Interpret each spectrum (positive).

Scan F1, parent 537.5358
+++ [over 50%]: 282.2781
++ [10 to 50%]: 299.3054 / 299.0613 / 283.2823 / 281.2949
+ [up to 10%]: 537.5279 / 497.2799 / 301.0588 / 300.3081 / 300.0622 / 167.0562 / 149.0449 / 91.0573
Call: [M+H]+ of C34H68N2O2; a weak lead is N-[2-(hexadecanoylamino)ethyl]hexadecanamide, CCCCCCCCCCCCCCCC(=O)NCCNC(=O)CCCCCCCCCCCCCCC or something close to it. A better scan would help confirm this. RT 6.4 min.
Annotated peaks: m/z 281.2949 C18H37N2+; m/z 282.2781 C18H36NO+; m/z 299.3054 C18H39N2O+
Possible structures for C34H68N2O2 [M+H]+ (probability): 62% N-[2-(hexadecanoylamino)ethyl]hexadecanamide, CCCCCCCCCCCCCCCC(=O)NCCNC(=O)CCCCCCCCCCCCCCC; 38% other

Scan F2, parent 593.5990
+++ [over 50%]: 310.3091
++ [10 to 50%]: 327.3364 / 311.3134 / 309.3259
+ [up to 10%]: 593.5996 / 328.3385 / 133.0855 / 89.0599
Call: [M+H]+ of C38H76N2O2; probably CCCCCCCCCCCCCCCCCC(=O)NCCNC(=O)CCCCCCCCCCCCCCCCC or a near isomer. Likely class: Fatty Acyls. RT 6.4 min.
Annotated peaks: m/z 309.3259 C20H41N2+; m/z 310.3091 C20H40NO+; m/z 327.3364 C20H43N2O+; m/z 593.5996 precursor
Possible structures for C38H76N2O2 [M+H]+ (probability): 75% CCCCCCCCCCCCCCCCCC(=O)NCCNC(=O)CCCCCCCCCCCCCCCCC; 25% other

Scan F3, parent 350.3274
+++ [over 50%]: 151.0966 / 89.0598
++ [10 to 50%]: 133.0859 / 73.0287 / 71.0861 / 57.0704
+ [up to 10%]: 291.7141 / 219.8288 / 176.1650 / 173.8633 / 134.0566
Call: [M+NH4]+ of C19H40O4; a weak lead is 2-[2-(2-tridecoxyethoxy)ethoxy]ethanol, CCCCCCCCCCCCCOCCOCCOCCO or something close to it. Likely class: Organooxygen compounds. RT 6.5 min.
Annotated peaks: m/z 57.0704 C4H9+; m/z 71.0861 C5H11+; m/z 73.0287 C3H5O2+; m/z 151.0966 C6H15O4+; m/z 176.1650 C9H22NO2+
Possible structures for C19H40O4 [M+NH4]+ (probability): 31% 2-[2-(2-tridecoxyethoxy)ethoxy]ethanol, CCCCCCCCCCCCCOCCOCCOCCO; 9% 2-[2-(2-tridecan-2-yloxyethoxy)ethoxy]ethanol, CCCCCCCCCCCC(C)OCCOCCOCCO; 60% other

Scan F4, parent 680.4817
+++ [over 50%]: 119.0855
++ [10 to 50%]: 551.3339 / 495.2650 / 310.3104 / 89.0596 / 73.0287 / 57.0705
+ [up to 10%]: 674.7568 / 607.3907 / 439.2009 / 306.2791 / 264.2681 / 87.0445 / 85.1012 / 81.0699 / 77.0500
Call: Ion formula probably C42H67NO4P+. This spectrum alone may not be enough to confirm it. RT 6.5 min.
Annotated peaks: m/z 57.0705 C4H9+; m/z 81.0699 C6H9+; m/z 85.1012 C6H13+; m/z 119.0855 C9H11+; m/z 264.2681 C18H34N+; m/z 306.2791 C20H36NO+; m/z 310.3104 C20H40NO+; m/z 439.2009 C26H32O4P+; m/z 495.2650 C30H40O4P+; m/z 551.3339 C34H48O4P+; m/z 607.3907 C38H56O4P+
Possible structures for C42H63O4P [M+NH4]+ (probability): 43% Tris(2,4-di-tert-butylphenyl)phosphate, CC(C)(C)c1ccc(OP(=O)(Oc2ccc(C(C)(C)C)cc2C(C)(C)C)Oc2ccc(C(C)(C)C)cc2C(C)(C)C)c(C(C)(C)C)c1; 57% other

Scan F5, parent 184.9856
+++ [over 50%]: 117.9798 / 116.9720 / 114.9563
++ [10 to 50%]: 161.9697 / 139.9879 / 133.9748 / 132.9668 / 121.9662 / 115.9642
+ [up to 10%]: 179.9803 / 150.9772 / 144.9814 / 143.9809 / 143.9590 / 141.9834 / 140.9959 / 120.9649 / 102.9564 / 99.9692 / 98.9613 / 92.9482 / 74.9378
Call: Reads as inorganic or metal-containing ion. RT 6.5 min.

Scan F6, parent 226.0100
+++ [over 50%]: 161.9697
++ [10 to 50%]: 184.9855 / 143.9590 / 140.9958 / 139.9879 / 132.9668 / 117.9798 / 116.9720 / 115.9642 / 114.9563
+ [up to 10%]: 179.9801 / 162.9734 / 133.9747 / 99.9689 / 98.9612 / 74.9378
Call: Reads as inorganic or metal-containing ion. RT 6.5 min.

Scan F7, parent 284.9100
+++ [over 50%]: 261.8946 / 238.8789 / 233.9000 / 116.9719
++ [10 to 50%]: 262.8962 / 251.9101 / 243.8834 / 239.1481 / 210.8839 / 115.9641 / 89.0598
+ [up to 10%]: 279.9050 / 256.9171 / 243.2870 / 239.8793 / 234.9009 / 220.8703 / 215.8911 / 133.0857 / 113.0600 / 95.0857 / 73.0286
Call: Reads as inorganic or metal-containing ion. RT 6.5 min.

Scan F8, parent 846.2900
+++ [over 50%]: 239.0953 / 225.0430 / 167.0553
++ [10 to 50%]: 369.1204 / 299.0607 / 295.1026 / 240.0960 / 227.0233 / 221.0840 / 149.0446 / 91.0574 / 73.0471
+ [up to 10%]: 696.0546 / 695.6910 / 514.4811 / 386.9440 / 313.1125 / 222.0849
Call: Reads as siloxane background ion. RT 6.5 min.

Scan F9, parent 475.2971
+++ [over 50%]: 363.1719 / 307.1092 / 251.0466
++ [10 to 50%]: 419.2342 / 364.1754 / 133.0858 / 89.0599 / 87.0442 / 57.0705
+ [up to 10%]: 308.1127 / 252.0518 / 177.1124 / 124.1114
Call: Ion C28H44O4P+, likely [M+H]+ of C28H43O4P; structure open. Likely class: Organic phosphoric acids and derivatives. RT 6.5 min.
Annotated peaks: m/z 57.0705 C4H9+; m/z 251.0466 C12H12O4P+; m/z 307.1092 C16H20O4P+; m/z 363.1719 C20H28O4P+; m/z 419.2342 C24H36O4P+
Possible structures for C28H43O4P [M+H]+ (probability): 30% bis(2,4-ditert-butylphenyl) hydrogen phosphate, CC(C)(C)c1ccc(OP(=O)(O)Oc2ccc(C(C)(C)C)cc2C(C)(C)C)c(C(C)(C)C)c1; 7% bis(2,6-ditert-butylphenyl) hydrogen phosphate, CC(C)(C)c1cccc(C(C)(C)C)c1OP(=O)(O)Oc1c(C(C)(C)C)cccc1C(C)(C)C; 4% CC(C)(C)CC(C)(C)c1ccc(OP(=O)(O)Oc2ccc(C(C)(C)CC(C)(C)C)cc2)cc1; 3% bis(3,5-ditert-butylphenyl) hydrogen phosphate, CC(C)(C)c1cc(OP(=O)(O)Oc2cc(C(C)(C)C)cc(C(C)(C)C)c2)cc(C(C)(C)C)c1; 56% other

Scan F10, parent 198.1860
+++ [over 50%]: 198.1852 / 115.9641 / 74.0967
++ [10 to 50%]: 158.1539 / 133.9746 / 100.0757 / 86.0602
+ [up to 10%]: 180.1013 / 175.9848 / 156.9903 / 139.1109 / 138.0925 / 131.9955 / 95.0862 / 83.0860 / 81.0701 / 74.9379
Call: Ion C12H24NO+, likely [M+H]+ of C12H23NO; structure open. RT 6.5 min.

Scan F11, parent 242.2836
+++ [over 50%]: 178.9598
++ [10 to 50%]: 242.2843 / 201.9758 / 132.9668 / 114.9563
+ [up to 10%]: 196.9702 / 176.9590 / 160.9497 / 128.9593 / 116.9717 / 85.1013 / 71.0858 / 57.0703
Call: Ion formula probably C16H36N+. This spectrum alone may not be enough to confirm it. Much of the strong signal is not assigned to this ion. RT 6.5 min.

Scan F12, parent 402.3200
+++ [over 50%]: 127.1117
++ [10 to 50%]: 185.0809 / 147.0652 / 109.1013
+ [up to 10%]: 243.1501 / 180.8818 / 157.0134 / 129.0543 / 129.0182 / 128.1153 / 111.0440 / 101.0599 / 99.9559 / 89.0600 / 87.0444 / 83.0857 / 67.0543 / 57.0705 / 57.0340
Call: Ion C22H44NO5+, likely [M+NH4]+ of C22H40O5; structure open. RT 6.6 min.
Annotated peaks: m/z 57.0340 C3H5O+; m/z 109.1013 C8H13+; m/z 111.0440 C6H7O2+; m/z 127.1117 C8H15O+; m/z 129.0182 C5H5O4+; m/z 129.0543 C6H9O3+; m/z 147.0652 C6H11O4+; m/z 185.0809 C9H13O4+

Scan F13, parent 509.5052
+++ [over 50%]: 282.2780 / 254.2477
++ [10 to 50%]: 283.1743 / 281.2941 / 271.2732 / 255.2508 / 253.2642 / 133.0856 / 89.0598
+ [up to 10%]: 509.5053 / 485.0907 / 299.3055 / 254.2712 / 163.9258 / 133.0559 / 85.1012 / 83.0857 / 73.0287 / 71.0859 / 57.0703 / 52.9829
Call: [M+H]+ of C32H64N2O2; probably N-[2-(tetradecanoylamino)ethyl]hexadecanamide, CCCCCCCCCCCCCCCC(=O)NCCNC(=O)CCCCCCCCCCCCC or a near isomer. RT 6.6 min.
Annotated peaks: m/z 57.0703 C4H9+; m/z 71.0859 C5H11+; m/z 73.0287 C3H5O2+; m/z 83.0857 C6H11+; m/z 85.1012 C6H13+; m/z 253.2642 C16H33N2+; m/z 254.2477 C16H32NO+; m/z 271.2732 C16H35N2O+; m/z 281.2941 C18H37N2+; m/z 282.2780 C18H36NO+; m/z 299.3055 C18H39N2O+; m/z 509.5053 precursor
Possible structures for C32H64N2O2 [M+H]+ (probability): 77% N-[2-(tetradecanoylamino)ethyl]hexadecanamide, CCCCCCCCCCCCCCCC(=O)NCCNC(=O)CCCCCCCCCCCCC; 23% other

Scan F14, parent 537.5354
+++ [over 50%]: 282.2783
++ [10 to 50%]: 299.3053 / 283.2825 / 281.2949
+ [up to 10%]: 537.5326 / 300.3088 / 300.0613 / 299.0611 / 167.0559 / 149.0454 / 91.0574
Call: [M+H]+ of C34H68N2O2; probably N-[2-(hexadecanoylamino)ethyl]hexadecanamide, CCCCCCCCCCCCCCCC(=O)NCCNC(=O)CCCCCCCCCCCCCCC or a near isomer. Likely class: Fatty Acyls. RT 6.6 min.
Annotated peaks: m/z 281.2949 C18H37N2+; m/z 282.2783 C18H36NO+; m/z 299.3053 C18H39N2O+; m/z 537.5326 precursor
Possible structures for C34H68N2O2 [M+H]+ (probability): 72% N-[2-(hexadecanoylamino)ethyl]hexadecanamide, CCCCCCCCCCCCCCCC(=O)NCCNC(=O)CCCCCCCCCCCCCCC; 4% 2-hexyl-N-[2-(2-hexyldecanoylamino)ethyl]decanamide, CCCCCCCCC(CCCCCC)C(=O)NCCNC(=O)C(CCCCCC)CCCCCCCC; 24% other

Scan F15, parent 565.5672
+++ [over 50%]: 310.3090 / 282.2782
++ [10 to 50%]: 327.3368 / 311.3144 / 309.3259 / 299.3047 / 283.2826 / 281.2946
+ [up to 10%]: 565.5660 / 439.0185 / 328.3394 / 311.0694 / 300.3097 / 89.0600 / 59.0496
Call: [M+H]+ of C36H72N2O2; probably N-[2-(hexadecanoylamino)ethyl]octadecanamide, CCCCCCCCCCCCCCCCCC(=O)NCCNC(=O)CCCCCCCCCCCCCCC or a near isomer. Likely class: Fatty Acyls. RT 6.6 min.
Annotated peaks: m/z 59.0496 C3H7O+; m/z 281.2946 C18H37N2+; m/z 282.2782 C18H36NO+; m/z 299.3047 C18H39N2O+; m/z 309.3259 C20H41N2+; m/z 310.3090 C20H40NO+; m/z 327.3368 C20H43N2O+; m/z 565.5660 precursor
Possible structures for C36H72N2O2 [M+H]+ (probability): 73% N-[2-(hexadecanoylamino)ethyl]octadecanamide, CCCCCCCCCCCCCCCCCC(=O)NCCNC(=O)CCCCCCCCCCCCCCC; 27% other

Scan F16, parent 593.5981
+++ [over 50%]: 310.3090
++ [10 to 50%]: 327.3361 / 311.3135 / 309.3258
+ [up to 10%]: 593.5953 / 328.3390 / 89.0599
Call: [M+H]+ of C38H76N2O2; probably CCCCCCCCCCCCCCCCCC(=O)NCCNC(=O)CCCCCCCCCCCCCCCCC or a near isomer. RT 6.6 min.
Annotated peaks: m/z 309.3258 C20H41N2+; m/z 310.3090 C20H40NO+; m/z 327.3361 C20H43N2O+; m/z 593.5953 precursor
Possible structures for C38H76N2O2 [M+H]+ (probability): 75% CCCCCCCCCCCCCCCCCC(=O)NCCNC(=O)CCCCCCCCCCCCCCCCC; 25% other

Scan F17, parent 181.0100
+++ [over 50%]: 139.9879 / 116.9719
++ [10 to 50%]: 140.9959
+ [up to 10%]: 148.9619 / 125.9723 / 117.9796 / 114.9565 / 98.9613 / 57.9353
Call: Reads as inorganic or metal-containing ion. A better scan would help confirm this. RT 6.6 min.

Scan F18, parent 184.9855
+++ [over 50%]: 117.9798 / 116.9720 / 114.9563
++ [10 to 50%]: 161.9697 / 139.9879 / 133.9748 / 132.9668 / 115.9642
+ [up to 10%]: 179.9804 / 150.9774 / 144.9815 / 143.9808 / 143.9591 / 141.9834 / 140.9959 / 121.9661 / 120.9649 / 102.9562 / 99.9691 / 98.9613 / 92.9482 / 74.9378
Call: Reads as inorganic or metal-containing ion. RT 6.6 min.

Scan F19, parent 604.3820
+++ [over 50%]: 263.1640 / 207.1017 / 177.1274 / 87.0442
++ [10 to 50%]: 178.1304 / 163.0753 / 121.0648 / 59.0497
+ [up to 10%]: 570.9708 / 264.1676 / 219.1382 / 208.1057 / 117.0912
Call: Likely Cc1cc(CCC(=O)OCCOCCOCCOC(=O)CCc2cc(C)c(O)c(C(C)(C)C)c2)cc(C(C)(C)C)c1O (C34H50O8, [M+NH4]+). Likely class: Benzene and substituted derivatives. RT 6.6 min.
Annotated peaks: m/z 59.0497 C3H7O+; m/z 87.0442 C4H7O2+; m/z 121.0648 C8H9O+; m/z 163.0753 C10H11O2+; m/z 177.1274 C12H17O+; m/z 207.1017 C12H15O3+; m/z 219.1382 C14H19O2+; m/z 263.1640 C16H23O3+
Possible structures for C34H50O8 [M+NH4]+ (probability): 85% Cc1cc(CCC(=O)OCCOCCOCCOC(=O)CCc2cc(C)c(O)c(C(C)(C)C)c2)cc(C(C)(C)C)c1O; 15% other

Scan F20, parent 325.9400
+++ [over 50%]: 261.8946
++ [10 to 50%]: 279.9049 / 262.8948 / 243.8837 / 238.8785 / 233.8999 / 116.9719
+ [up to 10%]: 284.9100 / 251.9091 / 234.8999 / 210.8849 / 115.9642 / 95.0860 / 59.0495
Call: Reads as inorganic or metal-containing ion. RT 6.7 min.

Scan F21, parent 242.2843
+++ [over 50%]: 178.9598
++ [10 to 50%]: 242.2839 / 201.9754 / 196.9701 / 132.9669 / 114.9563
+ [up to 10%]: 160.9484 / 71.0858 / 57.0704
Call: Ion formula probably C16H36N+. A better scan would help confirm this. Much of the strong signal is not assigned to this ion. RT 6.7 min.

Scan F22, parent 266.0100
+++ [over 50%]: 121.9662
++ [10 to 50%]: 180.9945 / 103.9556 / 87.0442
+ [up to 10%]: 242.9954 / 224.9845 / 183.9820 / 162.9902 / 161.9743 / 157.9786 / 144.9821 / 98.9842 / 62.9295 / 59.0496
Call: Reads as inorganic or metal-containing ion. RT 6.8 min.

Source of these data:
MS platform: Q Exactive
Preparation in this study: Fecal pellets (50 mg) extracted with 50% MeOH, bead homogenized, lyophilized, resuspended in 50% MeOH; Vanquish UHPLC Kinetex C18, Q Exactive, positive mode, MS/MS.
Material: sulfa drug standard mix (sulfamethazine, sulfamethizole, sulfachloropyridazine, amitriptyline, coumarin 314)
Run type: standard
Dataset: ONR RatStudy
Accession: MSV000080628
